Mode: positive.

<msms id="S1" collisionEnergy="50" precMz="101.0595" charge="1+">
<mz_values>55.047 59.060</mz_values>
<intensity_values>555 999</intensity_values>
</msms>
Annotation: The ion is C5H9O2+. A better scan would help confirm this. Much of the strong signal is not assigned to this ion. tR 4.0 min.

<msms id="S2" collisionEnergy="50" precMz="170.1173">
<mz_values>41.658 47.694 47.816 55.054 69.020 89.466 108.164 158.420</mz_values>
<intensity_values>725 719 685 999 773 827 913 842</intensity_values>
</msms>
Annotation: The ion is C9H16NO2+. Much of the strong signal is not assigned to this ion. tR 4.0 min.

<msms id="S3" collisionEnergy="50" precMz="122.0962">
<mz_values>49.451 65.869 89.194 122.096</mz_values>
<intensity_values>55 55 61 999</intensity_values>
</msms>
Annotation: Tentative composition C8H12N+. A better scan would help confirm this. tR 4.0 min.

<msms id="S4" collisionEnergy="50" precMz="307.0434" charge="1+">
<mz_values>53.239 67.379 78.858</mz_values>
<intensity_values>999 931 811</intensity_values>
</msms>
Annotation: The ion is C10H12KN4O5+. This ion alone may not settle the call. Much of the strong signal is not assigned to this ion. tR 4.0 min.

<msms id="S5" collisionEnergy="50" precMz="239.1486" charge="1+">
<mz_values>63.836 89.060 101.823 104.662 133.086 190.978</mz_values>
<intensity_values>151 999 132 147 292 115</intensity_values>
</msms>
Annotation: Likely formula C10H22O6 ([M+H]+, ion C10H23O6+). tR 4.0 min.
Ranked candidates for C10H22O6 [M+H]+: pentaethylene glycol, OCCOCCOCCOCCOCCO, p=0.46; other, p=0.54
Assigned peaks: 133.086 C6H13O3+; 89.060 C4H9O2+

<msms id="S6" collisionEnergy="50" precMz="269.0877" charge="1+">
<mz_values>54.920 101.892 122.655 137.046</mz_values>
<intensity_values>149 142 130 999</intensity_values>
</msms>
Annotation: Likely formula C10H12N4O5 ([M+H]+, ion C10H13N4O5+). tR 4.0 min.
Ranked candidates for C10H12N4O5 [M+H]+: Inosine, O=c1nc[nH]c2c1ncn2C1OC(CO)C(O)C1O, p=0.37; Allopurinol riboside, OCC1OC(n2ncc3c(O)ncnc32)C(O)C1O, p=0.09; O=c1ncn(C2OC(CO)C(O)C2O)c2nc[nH]c12, p=0.04; other, p=0.50
Assigned peaks: 137.046 C5H5N4O+

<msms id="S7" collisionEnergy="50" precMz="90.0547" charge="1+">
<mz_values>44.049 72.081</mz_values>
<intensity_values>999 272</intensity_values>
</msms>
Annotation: Tentatively Alanine, CC(N)C(=O)O (C3H7NO2, [M+H]+). Likely class: Carboxylic acids and derivatives. tR 4.0 min.
Ranked candidates for C3H7NO2 [M+H]+: Alanine, CC(N)C(=O)O, p=0.51; Sarcosine, CNCC(=O)O, p=0.13; other, p=0.36
Assigned peaks: 44.049 C2H6N+

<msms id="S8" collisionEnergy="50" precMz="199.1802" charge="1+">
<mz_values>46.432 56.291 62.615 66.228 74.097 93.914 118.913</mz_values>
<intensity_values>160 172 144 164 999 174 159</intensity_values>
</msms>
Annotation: Likely formula C11H22N2O ([M+H]+, ion C11H23N2O+). tR 4.0 min.
Ranked candidates for C11H22N2O [M+H]+: 1-butyl-3-cyclohexylurea, CCCCNC(=O)NC1CCCCC1, p=0.10; other, p=0.90
Assigned peaks: 74.097 C4H12N+

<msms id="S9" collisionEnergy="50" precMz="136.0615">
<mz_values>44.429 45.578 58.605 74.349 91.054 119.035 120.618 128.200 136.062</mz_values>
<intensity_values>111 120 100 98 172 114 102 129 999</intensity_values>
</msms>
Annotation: The ion is C5H6N5+. tR 4.1 min.

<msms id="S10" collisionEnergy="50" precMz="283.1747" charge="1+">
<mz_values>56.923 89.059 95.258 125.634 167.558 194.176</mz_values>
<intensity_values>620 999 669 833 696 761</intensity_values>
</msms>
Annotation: Likely formula C12H26O7 ([M+H]+, ion C12H27O7+). Much of the strong signal is not assigned to this ion. tR 4.1 min.

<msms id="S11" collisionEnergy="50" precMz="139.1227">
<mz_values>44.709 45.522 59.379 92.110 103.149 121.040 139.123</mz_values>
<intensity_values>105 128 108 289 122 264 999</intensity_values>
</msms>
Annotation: The ion is C8H15N2+. A better scan would help confirm this. Much of the strong signal is not assigned to this ion. tR 4.1 min.

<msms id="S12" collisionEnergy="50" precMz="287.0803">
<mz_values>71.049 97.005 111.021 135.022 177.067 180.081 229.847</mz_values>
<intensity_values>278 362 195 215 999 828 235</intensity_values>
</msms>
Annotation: Tentatively CCC1(COP(C)(=O)OC)COP(C)(=O)OC1 (C9H20O6P2, [M+H]+). A better scan would help confirm this. tR 4.1 min.
Ranked candidates for C9H20O6P2 [M+H]+: CCC1(COP(C)(=O)OC)COP(C)(=O)OC1, p=0.66; other, p=0.34
Assigned peaks: 177.067 C7H14O3P+; 111.021 C2H8O3P+; 97.005 CH6O3P+; 71.049 C4H7O+

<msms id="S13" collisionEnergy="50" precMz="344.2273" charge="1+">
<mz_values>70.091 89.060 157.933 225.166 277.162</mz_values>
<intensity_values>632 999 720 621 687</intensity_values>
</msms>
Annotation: Tentatively heptaethylene glycol, OCCOCCOCCOCCOCCOCCOCCO (C14H30O8, [M+NH4]+). Much of the strong signal is not assigned to this ion. tR 4.1 min.

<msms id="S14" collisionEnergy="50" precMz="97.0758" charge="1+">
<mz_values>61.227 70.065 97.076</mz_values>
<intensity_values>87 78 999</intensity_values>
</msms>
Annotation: The ion is C5H9N2+. A better scan would help confirm this. tR 4.1 min.

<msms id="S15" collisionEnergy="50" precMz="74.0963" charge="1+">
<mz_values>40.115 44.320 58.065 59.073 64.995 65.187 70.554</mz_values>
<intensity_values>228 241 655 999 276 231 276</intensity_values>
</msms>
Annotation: The ion is C4H12N+. tR 4.1 min.
Ranked candidates: Tetramethylammonium, C[N+](C)(C)C as [M]+, p=0.30; N,N-Dimethylethylamine, CCN(C)C as [M+H]+, p=0.21; other, p=0.49
Assigned peaks: 58.065 C3H8N+

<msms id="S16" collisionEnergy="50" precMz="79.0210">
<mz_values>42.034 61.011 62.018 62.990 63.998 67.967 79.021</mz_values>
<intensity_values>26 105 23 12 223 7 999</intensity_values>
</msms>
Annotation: [M+H]+ of C2H6OS, probably Dimethyl sulfoxide, C[S+](C)[O-]. tR 4.1 min.
Ranked candidates for C2H6OS [M+H]+: Dimethyl sulfoxide, C[S+](C)[O-], p=0.90; other, p=0.10
Assigned peaks: 79.021 C2H7OS+ (precursor); 62.990 CH3OS+; 61.011 C2H5S+

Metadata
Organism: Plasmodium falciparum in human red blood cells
Mass spectrometer: Thermo Orbitrap Exploris 240
Dose: 41 µM
Material: red blood cells
Time: 12 h
Strain: PfD7-GFP
Health: infected
Sample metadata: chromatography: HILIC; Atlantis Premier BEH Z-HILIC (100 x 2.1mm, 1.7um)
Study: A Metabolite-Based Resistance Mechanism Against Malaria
